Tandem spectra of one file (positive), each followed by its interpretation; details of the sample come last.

MsmsSpectrum(id="F1", charge="1+", precursor_mz=520.3013, Mz=[60.081, 81.070, 86.060, 86.096, 95.085, 104.107, 117.054, 124.999, 146.981, 184.073, 185.076, 306.278, 307.282, 337.273, 502.327], relInt=[3, 2, 9, 12, 2, 42, 2, 4, 2, 100, 2, 77, 8, 3, 4], ion=["", "", "C4H8NO+", "C5H12N+", "", "C5H14NO+", "", "C2H6O4P+", "", "C5H15NO4P+", "", "C20H36NO+", "", "", ""])
Annotation: [M+H]+ of C25H46NO8P; a weak lead is CCCCCC=CCC=CCCCCCCCC(=O)NCCOP(=O)(O)OCC(O)COC(C)=O or something close to it. RT = 6.4 min.
Chance of each structure for C25H46NO8P [M+H]+: CCCCCC=CCC=CCCCCCCCC(=O)NCCOP(=O)(O)OCC(O)COC(C)=O, p=0.66 | none of these, p=0.34

MsmsSpectrum(id="F2", charge="1+", precursor_mz=467.2748, Mz=[55.054, 57.034, 57.070, 67.054, 69.070, 71.085, 81.070, 83.085, 85.101, 95.085, 97.101, 98.984, 109.101, 123.116, 137.000, 155.010, 188.070, 239.236, 313.273, 314.276, 393.239, 421.164, 449.264, 450.269], relInt=[2, 5, 21, 5, 6, 20, 11, 9, 12, 17, 5, 13, 10, 5, 4, 55, 2, 5, 100, 12, 3, 2, 11, 2], ion=["", "C3H5O+", "C4H9+", "C5H7+", "C5H9+", "C5H11+", "C6H9+", "C6H11+", "C6H13+", "C7H11+", "C7H13+", "H4O4P+", "C8H13+", "C9H15+", "C3H6O4P+", "C3H8O5P+", "", "C16H31O+", "C19H37O3+", "", "", "", "C22H42O7P+ (loss of H2O)", ""])
Annotation: Tentative composition C22H44O8P+. RT = 6.4 min

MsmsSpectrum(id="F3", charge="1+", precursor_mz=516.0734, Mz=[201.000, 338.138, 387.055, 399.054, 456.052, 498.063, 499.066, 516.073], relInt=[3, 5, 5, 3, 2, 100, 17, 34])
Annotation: Losses from the precursor: H2O to 498.063. Ranked ion formulas (unconfirmed): C22H23NNaO8S2+ 0.14. RT = 6.4 min

MsmsSpectrum(id="F4", charge="1+", precursor_mz=540.3279, Mz=[55.018, 57.034, 57.070, 62.060, 67.054, 69.070, 73.028, 79.054, 81.070, 83.085, 84.081, 93.070, 95.085, 97.065, 107.085, 109.101, 129.054, 135.116, 153.127, 155.010, 171.137, 173.020, 180.138, 196.169, 198.052, 227.164, 228.167, 229.179, 307.130, 399.309, 400.311, 499.064, 505.137, 522.118, 522.462, 523.133], relInt=[6, 9, 3, 3, 4, 15, 5, 3, 7, 6, 10, 8, 9, 9, 8, 4, 45, 29, 26, 12, 4, 3, 9, 6, 13, 100, 7, 25, 10, 38, 5, 4, 5, 7, 7, 4], ion=["C3H3O+", "C3H5O+", "", "", "C5H7+", "C5H9+", "C3H5O2+", "", "C6H9+", "C6H11+", "C5H10N+", "C7H9+", "C7H11+", "C6H9O+", "C8H11+", "", "C6H9O3+", "C10H15+", "C10H17O+", "C3H8O5P+", "", "", "C11H18NO+", "C12H22NO+", "C5H13NO5P+", "C13H23O3+", "", "C13H25O3+", "C13H24O6P+", "C23H43O5+", "", "", "", "", "", ""])
Annotation: Tentative composition C25H51NO9P+. Likely class: Glycerophospholipids. RT = 6.4 min

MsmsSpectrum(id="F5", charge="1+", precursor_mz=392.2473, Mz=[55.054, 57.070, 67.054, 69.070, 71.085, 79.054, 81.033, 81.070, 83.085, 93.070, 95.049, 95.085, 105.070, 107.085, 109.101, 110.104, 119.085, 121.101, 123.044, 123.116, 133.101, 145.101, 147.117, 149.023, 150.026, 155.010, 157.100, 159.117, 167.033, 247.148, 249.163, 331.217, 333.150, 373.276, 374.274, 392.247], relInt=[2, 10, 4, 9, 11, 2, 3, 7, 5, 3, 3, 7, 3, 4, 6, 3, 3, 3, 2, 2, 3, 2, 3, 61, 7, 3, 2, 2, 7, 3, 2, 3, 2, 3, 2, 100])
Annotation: Tentative composition C21H36NaO5+. The selected precursor is its M+1 isotope peak. RT = 6.4 min

MsmsSpectrum(id="F6", charge="1+", precursor_mz=385.3412, Mz=[81.070, 84.081, 85.084, 95.085, 129.102, 130.086, 147.112, 170.117, 173.132, 196.133, 214.107, 322.310, 324.289, 325.292, 367.050, 368.258, 385.342], relInt=[3, 100, 3, 4, 4, 13, 7, 5, 3, 3, 10, 8, 3, 2, 3, 6, 22], ion=["", "C5H10N+", "", "C7H11+", "", "C6H12NO2+", "C6H15N2O2+", "C9H16NO2+", "", "", "", "C21H40NO+ (loss of CH5NO2)", "", "", "", "", "precursor"])
Annotation: Likely formula C22H44N2O3 ([M+H]+, ion C22H45N2O3+). Likely class: Carboxylic acids and derivatives. RT = 6.4 min.
Chance of each structure for C22H44N2O3 [M+H]+: 2-amino-6-(hexadecanoylamino)hexanoic acid, CCCCCCCCCCCCCCCC(=O)NCCCCC(N)C(=O)O, p=0.18 | Lys-C16:0, CCCCCCCCCCCCCCCC(=O)NC(CCCCN)C(=O)O, p=0.12 | none of these, p=0.70

MsmsSpectrum(id="F7", charge="1+", precursor_mz=639.2411, Mz=[69.070, 81.070, 83.085, 95.085, 97.010, 191.089, 209.099, 239.109, 257.080, 259.096, 273.075, 297.075, 303.177, 313.070, 321.187, 331.171, 343.027, 349.181, 361.143, 395.148, 431.191, 449.201, 463.210, 473.195, 477.191, 491.206, 495.199, 501.190, 509.216, 519.201, 537.212, 551.226, 561.210, 579.222, 597.230, 639.241], relInt=[24, 44, 32, 24, 62, 43, 32, 25, 33, 84, 37, 28, 34, 40, 43, 74, 26, 48, 24, 52, 23, 24, 25, 59, 37, 71, 23, 50, 51, 100, 95, 56, 45, 80, 42, 68], ion=["C5H9+", "C6H9+", "C6H11+", "C7H11+", "", "", "", "", "C15H13O4+", "C15H15O4+", "C15H13O5+", "C17H13O5+", "", "C17H13O6+", "", "", "", "", "C23H21O4+", "C23H23O6+", "C20H31O10+", "", "C28H31O6+", "C29H29O6+", "C28H29O7+", "C29H31O7+", "C28H31O8+", "C30H29O7+", "C29H33O8+", "C30H31O8+", "C30H33O9+", "C31H35O9+ (loss of C3H4O3)", "C32H33O9+ (loss of C2H6O3)", "C32H35O10+ (loss of C2H4O2)", "C32H37O11+ (loss of C2H2O)", "precursor"])
Annotation: [M+H]+ of C34H38O12; best candidate, uncertain: CC(=O)OC1(C)C(=O)C2=COC3(C=C2C(=C2C(=O)C(C)(OC(C)=O)C(=O)C4=COC5(CCCC(C)O5)CC42)C1=O)CCCC(C)O3. RT = 6.4 min.
Chance of each structure for C34H38O12 [M+H]+: CC(=O)OC1(C)C(=O)C2=COC3(C=C2C(=C2C(=O)C(C)(OC(C)=O)C(=O)C4=COC5(CCCC(C)O5)CC42)C1=O)CCCC(C)O3, p=0.59 | Cochliodone H, CC(=O)OC1(C)C(=O)C2=COC(CCCC(C)O)=CC2=C(C2=C3CC4(CCCC(C)O4)OC=C3C(=O)C(C)(OC(C)=O)C2=O)C1=O, p=0.04 | none of these, p=0.37

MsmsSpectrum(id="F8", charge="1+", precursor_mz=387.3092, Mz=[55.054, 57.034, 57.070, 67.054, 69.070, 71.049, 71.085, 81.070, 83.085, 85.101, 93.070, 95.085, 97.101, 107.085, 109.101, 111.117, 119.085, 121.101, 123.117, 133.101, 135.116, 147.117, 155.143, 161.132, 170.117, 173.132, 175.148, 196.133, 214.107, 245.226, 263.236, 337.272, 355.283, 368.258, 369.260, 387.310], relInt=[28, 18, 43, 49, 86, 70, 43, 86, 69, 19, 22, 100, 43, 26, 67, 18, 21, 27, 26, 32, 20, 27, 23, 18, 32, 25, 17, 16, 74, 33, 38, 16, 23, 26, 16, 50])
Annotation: Losses from the precursor: CH4O to 355.283. Fragments with one fitting formula: 173.132 C13H17+, 170.117 C9H16NO2+, 161.132 C12H17+, 155.143 C10H19O+, 147.117 C11H15+, 135.116 C10H15+, 133.101 C10H13+, 123.117 C9H15+, 119.085 C9H11+, 111.117 C8H15+, 109.101 C8H13+, 107.085 C8H11+, 97.101 C7H13+, 95.085 C7H11+, 93.070 C7H9+, 85.101 C6H13+, 83.085 C6H11+, 81.070 C6H9+, 71.085 C5H11+, 71.049 C4H7O+, 69.070 C5H9+, 67.054 C5H7+, 57.070 C4H9+, 57.034 C3H5O+, 55.054 C4H7+. RT = 6.5 min

MsmsSpectrum(id="F9", charge="1+", precursor_mz=551.2964, Mz=[55.054, 57.034, 57.070, 67.054, 69.070, 71.085, 79.054, 81.070, 83.085, 91.054, 93.070, 95.085, 97.065, 97.101, 105.070, 107.085, 109.101, 116.070, 117.054, 119.085, 121.101, 123.116, 133.101, 135.117, 137.132, 147.117, 149.132, 155.010, 161.132, 184.170, 197.020, 263.236, 337.273, 338.276, 339.288, 379.283], relInt=[7, 8, 4, 15, 15, 4, 3, 21, 12, 3, 7, 21, 2, 8, 3, 6, 11, 3, 25, 4, 5, 7, 4, 4, 2, 3, 2, 7, 3, 3, 4, 2, 100, 13, 11, 2], ion=["C4H7+", "C3H5O+", "C4H9+", "C5H7+", "C5H9+", "", "", "C6H9+", "C6H11+", "", "C7H9+", "C7H11+", "", "C7H13+", "", "C8H11+", "C8H13+", "", "C5H9O3+", "C9H11+", "", "C9H15+", "C10H13+", "", "", "", "", "C3H8O5P+", "", "", "C5H10O6P+", "", "C21H37O3+", "", "C21H39O3+", ""])
Annotation: Tentative composition C26H48O10P+. RT = 6.5 min

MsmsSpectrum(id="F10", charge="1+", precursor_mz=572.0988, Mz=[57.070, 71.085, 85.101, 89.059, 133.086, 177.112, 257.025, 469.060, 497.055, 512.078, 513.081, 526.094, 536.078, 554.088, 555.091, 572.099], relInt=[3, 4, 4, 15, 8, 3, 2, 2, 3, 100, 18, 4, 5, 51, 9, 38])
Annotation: Losses from the precursor: H2O to 554.088, C2H4O2 to 512.078. Fragments with one fitting formula: 133.086 C6H13O3+, 89.059 C4H9O2+. RT = 6.5 min

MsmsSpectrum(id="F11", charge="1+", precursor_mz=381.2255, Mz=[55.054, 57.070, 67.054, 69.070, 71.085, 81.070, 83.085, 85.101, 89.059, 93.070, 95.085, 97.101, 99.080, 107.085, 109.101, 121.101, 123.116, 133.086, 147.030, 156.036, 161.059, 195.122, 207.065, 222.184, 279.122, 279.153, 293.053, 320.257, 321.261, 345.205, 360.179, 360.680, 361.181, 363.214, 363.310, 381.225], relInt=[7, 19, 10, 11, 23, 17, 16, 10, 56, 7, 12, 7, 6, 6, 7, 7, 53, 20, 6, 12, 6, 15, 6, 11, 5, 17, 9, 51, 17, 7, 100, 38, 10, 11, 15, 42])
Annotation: Tentative composition C21H33O6+. Another ion of the same compound would help confirm this. RT = 6.5 min

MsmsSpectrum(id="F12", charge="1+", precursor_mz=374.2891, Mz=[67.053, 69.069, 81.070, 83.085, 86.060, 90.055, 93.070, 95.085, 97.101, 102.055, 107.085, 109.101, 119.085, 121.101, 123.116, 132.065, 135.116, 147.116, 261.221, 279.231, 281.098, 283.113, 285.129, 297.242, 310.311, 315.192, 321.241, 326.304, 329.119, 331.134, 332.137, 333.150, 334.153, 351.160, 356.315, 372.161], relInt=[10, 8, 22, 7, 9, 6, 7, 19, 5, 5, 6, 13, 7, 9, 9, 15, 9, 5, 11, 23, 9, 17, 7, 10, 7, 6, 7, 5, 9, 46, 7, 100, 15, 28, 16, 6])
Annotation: Likely formula C20H36O5 ([M+NH4]+, ion C20H40NO5+). Much of the strong signal is not assigned to this ion. RT = 6.5 min

MsmsSpectrum(id="F13", charge="1+", precursor_mz=379.2445, Mz=[55.054, 57.070, 67.054, 69.070, 71.085, 79.054, 81.070, 83.085, 85.101, 89.059, 91.054, 93.070, 95.085, 97.101, 99.080, 105.070, 107.085, 109.101, 119.085, 121.101, 123.117, 132.081, 133.086, 133.101, 135.116, 137.132, 147.117, 149.132, 161.132, 175.148, 177.112, 195.122, 263.236, 320.257, 363.309, 379.245], relInt=[10, 30, 46, 19, 31, 12, 65, 16, 25, 100, 12, 17, 51, 11, 6, 7, 12, 26, 8, 13, 14, 7, 41, 10, 9, 7, 7, 7, 8, 6, 7, 17, 11, 22, 19, 98], ion=["C4H7+", "C4H9+", "C5H7+", "C5H9+", "C5H11+", "C6H7+", "C6H9+", "C6H11+", "C6H13+", "", "C7H7+", "C7H9+", "C7H11+", "C7H13+", "C6H11O+", "C8H9+", "C8H11+", "C8H13+", "C9H11+", "", "C9H15+", "", "", "C10H13+", "C10H15+", "C10H17+", "C11H15+", "C11H17+", "C12H17+", "C13H19+", "", "C8H19O5+", "C18H31O+", "", "", "precursor"])
Annotation: Tentative composition C20H36NaO5+. RT = 6.5 min

MsmsSpectrum(id="F14", charge="1+", precursor_mz=295.2257, Mz=[55.054, 57.070, 62.060, 67.054, 69.070, 71.085, 79.054, 81.033, 81.070, 83.085, 91.054, 93.070, 95.049, 95.085, 97.101, 99.080, 105.070, 107.085, 109.101, 119.085, 121.101, 123.116, 125.096, 133.101, 135.116, 147.116, 149.132, 151.111, 161.132, 179.143, 241.194, 259.205, 277.215, 278.219, 279.231, 295.230], relInt=[11, 8, 11, 32, 24, 33, 19, 10, 42, 15, 13, 40, 13, 37, 11, 28, 18, 32, 23, 15, 26, 10, 10, 18, 28, 18, 17, 39, 22, 24, 10, 13, 100, 9, 9, 9], ion=["C4H7+", "C4H9+", "", "C5H7+", "C5H9+", "C5H11+", "C6H7+", "C5H5O+", "C6H9+", "C6H11+", "C7H7+", "C7H9+", "C6H7O+", "C7H11+", "C7H13+", "C6H11O+", "C8H9+", "C8H11+", "C8H13+", "C9H11+", "", "C9H15+", "C8H13O+", "C10H13+", "C10H15+", "C11H15+", "C11H17+", "C10H15O+", "C12H17+", "C12H19O+", "C18H25+ (loss of 3 H2O)", "C18H27O+ (loss of 2 H2O)", "C18H29O2+ (loss of H2O)", "", "", ""])
Annotation: Tentatively the lipid FA 18:3;O (C18H30O3, [M+H]+). RT = 6.5 min

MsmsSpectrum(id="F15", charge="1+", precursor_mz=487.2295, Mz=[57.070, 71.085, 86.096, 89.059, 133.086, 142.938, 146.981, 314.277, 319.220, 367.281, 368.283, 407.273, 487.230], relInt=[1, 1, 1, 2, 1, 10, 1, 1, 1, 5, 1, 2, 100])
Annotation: Tentative composition C27H35O8+. A better scan would help confirm this. RT = 6.6 min

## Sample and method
Source: Alternaria
Acquired on: Q Exactive
Study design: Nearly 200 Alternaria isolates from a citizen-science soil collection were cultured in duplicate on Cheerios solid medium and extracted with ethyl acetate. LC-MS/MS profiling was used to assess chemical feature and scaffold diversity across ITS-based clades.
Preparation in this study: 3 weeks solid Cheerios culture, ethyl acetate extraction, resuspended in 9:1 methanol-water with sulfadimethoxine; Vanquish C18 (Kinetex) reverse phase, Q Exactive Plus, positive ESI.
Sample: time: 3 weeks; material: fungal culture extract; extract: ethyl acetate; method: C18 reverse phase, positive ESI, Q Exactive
Data set: Chemical and Genetic Fungal Diversity
